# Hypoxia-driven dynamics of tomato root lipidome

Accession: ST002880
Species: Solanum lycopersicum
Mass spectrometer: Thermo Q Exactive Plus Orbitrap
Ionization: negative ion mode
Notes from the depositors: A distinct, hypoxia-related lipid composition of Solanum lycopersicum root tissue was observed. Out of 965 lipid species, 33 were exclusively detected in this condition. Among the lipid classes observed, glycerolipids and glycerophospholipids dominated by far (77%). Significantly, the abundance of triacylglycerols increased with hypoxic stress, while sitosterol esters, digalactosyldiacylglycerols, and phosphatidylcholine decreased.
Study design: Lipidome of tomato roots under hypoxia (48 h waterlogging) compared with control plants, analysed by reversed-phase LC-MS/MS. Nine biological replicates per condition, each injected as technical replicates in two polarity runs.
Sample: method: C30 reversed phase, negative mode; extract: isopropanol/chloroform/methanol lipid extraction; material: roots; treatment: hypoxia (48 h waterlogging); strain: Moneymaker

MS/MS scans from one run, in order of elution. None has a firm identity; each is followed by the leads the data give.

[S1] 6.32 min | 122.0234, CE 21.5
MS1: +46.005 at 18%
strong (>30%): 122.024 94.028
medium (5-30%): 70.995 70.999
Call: Likely inorganic or metal-containing ion. This scan alone may not settle the call. (p = 0.78)

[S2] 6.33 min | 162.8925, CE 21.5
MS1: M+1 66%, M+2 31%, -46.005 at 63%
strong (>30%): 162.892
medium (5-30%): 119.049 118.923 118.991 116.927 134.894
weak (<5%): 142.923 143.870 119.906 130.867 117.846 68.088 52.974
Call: Likely inorganic or metal-containing ion. This scan alone may not settle the call. (p = 0.78)

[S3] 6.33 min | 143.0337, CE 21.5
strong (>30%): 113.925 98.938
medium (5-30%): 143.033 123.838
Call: Likely inorganic or metal-containing ion. This scan alone may not settle the call. (p = 0.78) The spectrum may be mixed.

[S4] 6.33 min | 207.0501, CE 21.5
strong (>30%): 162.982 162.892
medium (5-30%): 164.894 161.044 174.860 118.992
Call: Likely inorganic or metal-containing ion. (p = 0.80) The spectrum may be mixed.

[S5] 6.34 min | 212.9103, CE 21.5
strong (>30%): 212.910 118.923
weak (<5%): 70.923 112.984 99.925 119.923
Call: Likely inorganic or metal-containing ion. (p = 0.80)

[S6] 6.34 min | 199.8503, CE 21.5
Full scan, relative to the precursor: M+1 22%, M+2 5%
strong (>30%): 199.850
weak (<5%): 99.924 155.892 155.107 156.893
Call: Likely inorganic or metal-containing ion. (p = 0.80)

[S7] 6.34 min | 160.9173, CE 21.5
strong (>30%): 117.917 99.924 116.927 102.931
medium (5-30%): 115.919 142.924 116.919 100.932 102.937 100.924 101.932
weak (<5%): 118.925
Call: Likely inorganic or metal-containing ion. (p = 0.80) The spectrum may be mixed.

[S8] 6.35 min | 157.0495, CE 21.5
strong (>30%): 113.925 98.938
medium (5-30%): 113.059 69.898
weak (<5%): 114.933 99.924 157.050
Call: Likely inorganic or metal-containing ion. (p = 0.80) The spectrum may be mixed.

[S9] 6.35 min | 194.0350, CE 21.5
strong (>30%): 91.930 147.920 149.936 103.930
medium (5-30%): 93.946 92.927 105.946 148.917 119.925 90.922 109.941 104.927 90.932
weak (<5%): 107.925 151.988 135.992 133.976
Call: Likely inorganic or metal-containing ion. (p = 0.80) The spectrum may be mixed.

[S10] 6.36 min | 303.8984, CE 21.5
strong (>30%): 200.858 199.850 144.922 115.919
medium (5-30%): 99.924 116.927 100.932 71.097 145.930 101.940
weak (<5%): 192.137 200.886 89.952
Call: Likely inorganic or metal-containing ion. (p = 0.80)

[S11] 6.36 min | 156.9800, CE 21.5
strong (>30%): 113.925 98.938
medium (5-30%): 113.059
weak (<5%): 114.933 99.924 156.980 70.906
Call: Likely inorganic or metal-containing ion. (p = 0.80)

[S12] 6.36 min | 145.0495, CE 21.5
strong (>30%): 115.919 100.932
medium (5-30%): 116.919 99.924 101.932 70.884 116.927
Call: Likely inorganic or metal-containing ion. (p = 0.80) The spectrum may be mixed.

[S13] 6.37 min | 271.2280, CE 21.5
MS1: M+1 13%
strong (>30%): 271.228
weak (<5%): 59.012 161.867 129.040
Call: Best ion formula, uncertain: C16H31O3-.

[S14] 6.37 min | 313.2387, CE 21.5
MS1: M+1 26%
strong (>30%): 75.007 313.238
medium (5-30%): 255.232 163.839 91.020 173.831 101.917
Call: Likely formula C18H34O4 ([M-H]-, ion C18H33O4-). Much of the strong signal is not assigned to this ion.

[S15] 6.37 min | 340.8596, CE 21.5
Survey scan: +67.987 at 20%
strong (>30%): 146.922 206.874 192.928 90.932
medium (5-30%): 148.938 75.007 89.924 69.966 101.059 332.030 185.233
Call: Likely inorganic or metal-containing ion. (p = 0.80)

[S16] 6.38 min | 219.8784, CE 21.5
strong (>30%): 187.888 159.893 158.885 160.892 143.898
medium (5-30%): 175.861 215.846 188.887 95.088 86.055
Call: Likely inorganic or metal-containing ion. (p = 0.80) The spectrum may be mixed.

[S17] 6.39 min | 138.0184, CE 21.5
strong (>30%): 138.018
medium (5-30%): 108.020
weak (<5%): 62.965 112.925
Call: Likely inorganic or metal-containing ion. This scan alone may not settle the call. (p = 0.78)

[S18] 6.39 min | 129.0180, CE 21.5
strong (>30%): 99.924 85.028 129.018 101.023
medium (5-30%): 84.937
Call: Likely inorganic or metal-containing ion. (p = 0.80) The spectrum may be mixed.

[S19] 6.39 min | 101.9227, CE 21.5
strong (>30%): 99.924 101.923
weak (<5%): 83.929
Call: Likely inorganic or metal-containing ion. This scan alone may not settle the call. (p = 0.78) The spectrum may be mixed.

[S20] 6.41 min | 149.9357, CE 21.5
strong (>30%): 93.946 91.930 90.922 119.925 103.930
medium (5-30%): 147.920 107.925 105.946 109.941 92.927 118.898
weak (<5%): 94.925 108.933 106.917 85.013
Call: Likely inorganic or metal-containing ion. (p = 0.80)

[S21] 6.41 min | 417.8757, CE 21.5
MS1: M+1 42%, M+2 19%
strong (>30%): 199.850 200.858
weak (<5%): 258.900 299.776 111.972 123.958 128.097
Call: Likely inorganic or metal-containing ion. (p = 0.80)

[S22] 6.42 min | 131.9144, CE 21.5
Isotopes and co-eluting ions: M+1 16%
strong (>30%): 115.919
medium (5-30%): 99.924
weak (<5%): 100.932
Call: Likely inorganic or metal-containing ion. This scan alone may not settle the call. (p = 0.78)
